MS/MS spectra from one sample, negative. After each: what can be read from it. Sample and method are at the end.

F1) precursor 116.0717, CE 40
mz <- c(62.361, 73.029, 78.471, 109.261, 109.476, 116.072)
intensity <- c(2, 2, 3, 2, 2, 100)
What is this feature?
Composition C5H10NO2-; not identified further. This scan alone may not settle the call. Retention time: 2.3 min.

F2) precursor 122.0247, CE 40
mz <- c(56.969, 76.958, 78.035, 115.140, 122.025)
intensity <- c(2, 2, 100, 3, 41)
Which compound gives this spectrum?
C6H4NO2-; most likely C6H5NO2 as [M-H]-. No structure assigned. This scan alone may not settle the call. Retention time: 2.5 min.
Assigned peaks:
- 78.035 C5H4N- (loss of CO2)
- 122.025 C6H4NO2- (precursor)
Ranked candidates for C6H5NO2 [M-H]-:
- 0.32 nicotinic acid, O=C(O)c1cccnc1
- 0.09 Isonicotinic acid, O=C(O)c1ccncc1
- 0.59 not listed

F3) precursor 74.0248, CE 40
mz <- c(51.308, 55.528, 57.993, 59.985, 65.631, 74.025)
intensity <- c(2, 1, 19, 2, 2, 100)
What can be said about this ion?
C2H4NO2-; most likely C2H5NO2 as [M-H]-. No structure assigned. Class: Carboxylic acids and derivatives. Retention time: 2.2 min.
Assigned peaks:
- 57.993 CNO2- (loss of CH4)
- 74.025 C2H4NO2- (precursor)
Ranked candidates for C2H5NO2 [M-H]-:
- 0.51 Acetohydroxamic acid, CC(=O)NO
- 0.49 not listed

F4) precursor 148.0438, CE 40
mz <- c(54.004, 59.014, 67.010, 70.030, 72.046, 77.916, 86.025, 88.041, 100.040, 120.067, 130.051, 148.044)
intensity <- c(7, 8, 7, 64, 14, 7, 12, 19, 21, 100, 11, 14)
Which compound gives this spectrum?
Composition C5H10NO2S-; not identified further. Class: Carboxylic acids and derivatives. Retention time: 2.6 min.
Assigned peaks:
- 59.014 C2H3O2- (loss of C3H7NS)
- 70.030 C3H4NO- (loss of C2H6OS)
- 72.046 C3H6NO- (loss of C2H4OS)
- 86.025 C3H4NO2- (loss of C2H6S)
- 88.041 C3H6NO2- (loss of C2H4S)
- 100.040 C4H6NO2- (loss of CH4S)
- 148.044 C5H10NO2S- (precursor)

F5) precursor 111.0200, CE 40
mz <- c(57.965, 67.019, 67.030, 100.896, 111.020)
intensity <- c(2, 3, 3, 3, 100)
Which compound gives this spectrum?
Composition C4H3N2O2-; not identified further. Retention time: 2.4 min.

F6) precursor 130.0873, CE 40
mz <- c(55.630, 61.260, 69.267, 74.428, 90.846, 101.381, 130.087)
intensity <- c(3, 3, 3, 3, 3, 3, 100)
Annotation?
Tentative composition C6H12NO2-. This scan alone may not settle the call. Retention time: 2.3 min.

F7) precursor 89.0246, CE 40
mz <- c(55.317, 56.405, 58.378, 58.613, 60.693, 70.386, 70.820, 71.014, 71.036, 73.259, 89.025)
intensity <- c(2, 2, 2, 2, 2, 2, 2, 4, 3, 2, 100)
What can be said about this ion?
Composition C3H5O3-; not identified further. This scan alone may not settle the call. Retention time: 2.5 min.

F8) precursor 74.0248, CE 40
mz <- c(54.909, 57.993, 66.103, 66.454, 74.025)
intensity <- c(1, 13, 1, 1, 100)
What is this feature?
Likely Acetohydroxamic acid, CC(=O)NO (C2H5NO2, [M-H]-). This scan alone may not settle the call. Retention time: 2.6 min.
Assigned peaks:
- 57.993 CNO2- (loss of CH4)
- 74.025 C2H4NO2- (precursor)
Ranked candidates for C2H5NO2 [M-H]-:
- 0.75 Acetohydroxamic acid, CC(=O)NO
- 0.25 not listed

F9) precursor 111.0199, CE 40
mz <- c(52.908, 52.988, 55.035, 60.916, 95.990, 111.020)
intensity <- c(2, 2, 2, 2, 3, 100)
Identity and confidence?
Tentative composition C4H3N2O2-. Retention time: 2.8 min.

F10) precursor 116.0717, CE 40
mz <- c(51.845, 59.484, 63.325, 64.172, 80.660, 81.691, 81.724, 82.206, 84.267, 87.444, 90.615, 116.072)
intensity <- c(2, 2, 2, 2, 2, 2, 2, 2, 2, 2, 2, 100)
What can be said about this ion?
Composition C5H10NO2-; not identified further. This scan alone may not settle the call. Retention time: 2.5 min.

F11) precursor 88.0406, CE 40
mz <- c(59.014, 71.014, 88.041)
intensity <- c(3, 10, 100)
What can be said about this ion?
Tentatively Alanine, CC(N)C(=O)O or a related isomer (C3H7NO2, [M-H]-). Class: Carboxylic acids and derivatives. Retention time: 2.6 min.
Assigned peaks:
- 59.014 C2H3O2- (loss of CH3N)
- 71.014 C3H3O2- (loss of NH3)
- 88.041 C3H6NO2- (precursor)
Ranked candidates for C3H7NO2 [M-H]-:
- 0.41 Alanine, CC(N)C(=O)O
- 0.06 beta-Alanine, NCCC(=O)O
- 0.53 not listed

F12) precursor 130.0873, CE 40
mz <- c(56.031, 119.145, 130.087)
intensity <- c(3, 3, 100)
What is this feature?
Composition C6H12NO2-; not identified further. This scan alone may not settle the call. Retention time: 2.5 min.

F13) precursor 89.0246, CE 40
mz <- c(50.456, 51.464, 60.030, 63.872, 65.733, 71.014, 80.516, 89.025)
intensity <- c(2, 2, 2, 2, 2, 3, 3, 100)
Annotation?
Composition C3H5O3-; not identified further. This scan alone may not settle the call. Retention time: 2.7 min.

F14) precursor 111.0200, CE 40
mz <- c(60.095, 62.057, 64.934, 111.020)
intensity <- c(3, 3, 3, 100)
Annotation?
Composition C4H3N2O2-; not identified further. This scan alone may not settle the call. Retention time: 2.6 min.

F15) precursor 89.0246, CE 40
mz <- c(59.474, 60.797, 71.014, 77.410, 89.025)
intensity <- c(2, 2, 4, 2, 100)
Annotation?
Composition C3H5O3-; not identified further. May be an in-source fragment. Retention time: 2.3 min.

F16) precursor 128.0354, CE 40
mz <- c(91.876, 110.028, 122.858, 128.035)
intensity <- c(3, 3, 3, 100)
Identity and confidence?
Tentative composition C5H6NO3-. This scan alone may not settle the call. Retention time: 2.5 min.

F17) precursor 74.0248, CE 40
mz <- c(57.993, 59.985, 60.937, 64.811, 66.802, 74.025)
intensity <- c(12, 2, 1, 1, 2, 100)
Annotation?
C2H4NO2-; most likely C2H5NO2 as [M-H]-. No structure assigned. Class: Carboxylic acids and derivatives. Retention time: 2.4 min.
Assigned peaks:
- 57.993 CNO2- (loss of CH4)
- 74.025 C2H4NO2- (precursor)
Ranked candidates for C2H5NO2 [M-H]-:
- 0.46 Acetohydroxamic acid, CC(=O)NO
- 0.04 Glycine, NCC(=O)O
- 0.50 not listed

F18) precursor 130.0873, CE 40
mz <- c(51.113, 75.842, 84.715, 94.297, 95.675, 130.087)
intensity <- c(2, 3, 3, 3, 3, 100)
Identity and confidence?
Tentative composition C6H12NO2-. This scan alone may not settle the call. Retention time: 2.7 min.

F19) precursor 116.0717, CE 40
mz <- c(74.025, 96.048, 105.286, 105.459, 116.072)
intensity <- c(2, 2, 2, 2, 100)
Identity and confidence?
Composition C5H10NO2-; not identified further. This scan alone may not settle the call. Retention time: 2.7 min.

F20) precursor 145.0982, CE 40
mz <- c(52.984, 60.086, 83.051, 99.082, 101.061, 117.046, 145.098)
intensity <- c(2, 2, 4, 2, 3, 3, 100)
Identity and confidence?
Composition C6H13N2O2-; not identified further. Retention time: 2.4 min.

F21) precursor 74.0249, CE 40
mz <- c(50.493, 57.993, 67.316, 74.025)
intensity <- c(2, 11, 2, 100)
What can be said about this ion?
Composition C2H4NO2-; not identified further. This scan alone may not settle the call. Retention time: 2.8 min.
Assigned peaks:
- 57.993 CNO2- (loss of CH4)
- 74.025 C2H4NO2- (precursor)
Ranked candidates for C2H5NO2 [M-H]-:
- 0.19 Acetohydroxamic acid, CC(=O)NO
- 0.81 not listed

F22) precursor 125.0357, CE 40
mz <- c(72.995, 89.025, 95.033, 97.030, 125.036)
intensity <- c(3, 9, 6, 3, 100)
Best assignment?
Composition C5H5N2O2-; not identified further. This scan alone may not settle the call. Retention time: 2.2 min.

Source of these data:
Sample origin: Mus musculus
Mass spectrometer: Thermo Q Exactive Orbitrap
Preparation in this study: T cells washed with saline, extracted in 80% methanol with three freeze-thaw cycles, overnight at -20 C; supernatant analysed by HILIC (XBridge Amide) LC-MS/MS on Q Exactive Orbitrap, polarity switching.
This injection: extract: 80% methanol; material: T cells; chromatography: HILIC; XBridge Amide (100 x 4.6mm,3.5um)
